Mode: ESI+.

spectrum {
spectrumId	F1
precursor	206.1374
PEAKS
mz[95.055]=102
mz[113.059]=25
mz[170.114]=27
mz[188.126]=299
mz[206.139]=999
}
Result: C9H20NO4+; most likely C9H19NO4 as [M+H]+. No structure assigned. Estimated probability 0.76. RT = 5.8 min.
Peak assignments: 113.059 = C6H9O2+ (loss of C3H11NO2); 188.126 = C9H18NO3+ (loss of H2O); 206.139 = C9H20NO4+ precursor

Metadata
Acquired on: maXis
Run type: blank
Dataset: skin swabs
